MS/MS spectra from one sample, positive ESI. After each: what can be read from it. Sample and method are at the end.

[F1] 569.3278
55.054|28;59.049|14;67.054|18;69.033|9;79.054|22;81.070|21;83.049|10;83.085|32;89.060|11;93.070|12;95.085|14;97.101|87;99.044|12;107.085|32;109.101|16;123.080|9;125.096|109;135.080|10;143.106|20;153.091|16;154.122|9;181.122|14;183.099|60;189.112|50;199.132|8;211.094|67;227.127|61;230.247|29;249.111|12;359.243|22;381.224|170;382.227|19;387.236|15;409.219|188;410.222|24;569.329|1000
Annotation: Best ion formula, uncertain: C28H50NaO10+. tR 5.6 min.
Fragment ions: m/z 55.054 C4H7+; m/z 59.049 C3H7O+; m/z 67.054 C5H7+; m/z 69.033 C4H5O+; m/z 79.054 C6H7+; m/z 81.070 C6H9+; m/z 83.049 C5H7O+; m/z 83.085 C6H11+; m/z 89.060 C4H9O2+; m/z 93.070 C7H9+; m/z 95.085 C7H11+; m/z 97.101 C7H13+; m/z 99.044 C5H7O2+; m/z 107.085 C8H11+; m/z 109.101 C8H13+; m/z 123.080 C8H11O+; m/z 125.096 C8H13O+; m/z 135.080 C9H11O+; m/z 143.106 C8H15O2+; m/z 153.091 C9H13O2+; m/z 181.122 C11H17O2+; m/z 183.099 C8H16NaO3+; m/z 189.112 C9H17O4+; m/z 199.132 C11H19O3+; m/z 211.094 C9H16NaO4+; m/z 227.127 C12H19O4+; m/z 359.243 C19H35O6+; m/z 381.224 C19H34NaO6+ (loss of C9H16O4); m/z 387.236 C20H35O7+ (loss of C8H15NaO3); m/z 409.219 C20H34NaO7+ (loss of C8H16O3); m/z 569.329 C28H50NaO10+ precursor

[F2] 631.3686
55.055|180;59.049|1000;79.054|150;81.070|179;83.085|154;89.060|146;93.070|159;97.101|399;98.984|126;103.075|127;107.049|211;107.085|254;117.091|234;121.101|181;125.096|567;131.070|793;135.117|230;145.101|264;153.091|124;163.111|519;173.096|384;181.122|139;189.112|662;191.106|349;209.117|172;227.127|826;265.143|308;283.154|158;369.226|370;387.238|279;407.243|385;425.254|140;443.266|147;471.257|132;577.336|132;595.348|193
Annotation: Best ion formula, uncertain: C32H55O12+. This ion alone may not settle the call. tR 5.6 min.
Fragment ions: m/z 55.055 C4H7+; m/z 59.049 C3H7O+; m/z 79.054 C6H7+; m/z 81.070 C6H9+; m/z 83.085 C6H11+; m/z 89.060 C4H9O2+; m/z 93.070 C7H9+; m/z 97.101 C7H13+; m/z 103.075 C5H11O2+; m/z 107.049 C7H7O+; m/z 107.085 C8H11+; m/z 117.091 C6H13O2+; m/z 121.101 C9H13+; m/z 125.096 C8H13O+; m/z 131.070 C6H11O3+; m/z 135.117 C10H15+; m/z 145.101 C11H13+; m/z 153.091 C9H13O2+; m/z 163.111 C11H15O+; m/z 173.096 C12H13O+; m/z 181.122 C11H17O2+; m/z 189.112 C9H17O4+; m/z 191.106 C12H15O2+; m/z 209.117 C12H17O3+; m/z 227.127 C12H19O4+; m/z 265.143 C15H21O4+; m/z 283.154 C15H23O5+; m/z 369.226 C20H33O6+; m/z 387.238 C20H35O7+; m/z 407.243 C23H35O6+; m/z 425.254 C23H37O7+; m/z 471.257 C24H39O9+ (loss of C8H16O3); m/z 577.336 C32H49O9+ (loss of 3 H2O); m/z 595.348 C32H51O10+ (loss of 2 H2O)

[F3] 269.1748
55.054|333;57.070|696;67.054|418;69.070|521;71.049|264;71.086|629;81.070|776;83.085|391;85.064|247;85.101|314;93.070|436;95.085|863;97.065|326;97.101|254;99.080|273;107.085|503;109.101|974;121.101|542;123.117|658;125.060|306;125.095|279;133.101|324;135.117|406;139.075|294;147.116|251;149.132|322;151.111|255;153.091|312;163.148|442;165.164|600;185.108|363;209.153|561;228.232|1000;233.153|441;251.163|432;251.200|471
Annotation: Ion formula C15H25O4+; adduct and structure open. tR 5.6 min.
Fragment ions: m/z 55.054 C4H7+; m/z 57.070 C4H9+; m/z 67.054 C5H7+; m/z 69.070 C5H9+; m/z 71.049 C4H7O+ (loss of C11H18O3); m/z 71.086 C5H11+ (loss of C10H14O4); m/z 81.070 C6H9+ (loss of C9H16O4); m/z 83.085 C6H11+ (loss of C9H14O4); m/z 85.064 C5H9O+ (loss of C10H16O3); m/z 85.101 C6H13+ (loss of C9H12O4); m/z 93.070 C7H9+ (loss of C8H16O4); m/z 95.085 C7H11+ (loss of C8H14O4); m/z 97.065 C6H9O+ (loss of C9H16O3); m/z 97.101 C7H13+ (loss of C8H12O4); m/z 99.080 C6H11O+ (loss of C9H14O3); m/z 107.085 C8H11+ (loss of C7H14O4); m/z 109.101 C8H13+ (loss of C7H12O4); m/z 121.101 C9H13+ (loss of C6H12O4); m/z 123.117 C9H15+ (loss of C6H10O4); m/z 125.060 C7H9O2+ (loss of C8H16O2); m/z 125.095 C8H13O+ (loss of C7H12O3); m/z 133.101 C10H13+ (loss of C5H12O4); m/z 135.117 C10H15+ (loss of C5H10O4); m/z 139.075 C8H11O2+ (loss of C7H14O2); m/z 147.116 C11H15+ (loss of C4H10O4); m/z 149.132 C11H17+ (loss of C4H8O4); m/z 151.111 C10H15O+ (loss of C5H10O3); m/z 153.091 C9H13O2+ (loss of C6H12O2); m/z 163.148 C12H19+ (loss of C3H6O4); m/z 165.164 C12H21+ (loss of C3H4O4); m/z 209.153 C13H21O2+ (loss of C2H4O2); m/z 233.153 C15H21O2+ (loss of 2 H2O); m/z 251.163 C15H23O3+ (loss of H2O)

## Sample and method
Source given for the study: built environment
Mass spectrometer: Q Exactive
Surface location: elevatorFloor
Setting: research building
Material: cloth surface swab
Extract: 50% ethanol
Method: C18 positive ESI Q Exactive Plus
Project: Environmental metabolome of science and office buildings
Tags: built environment
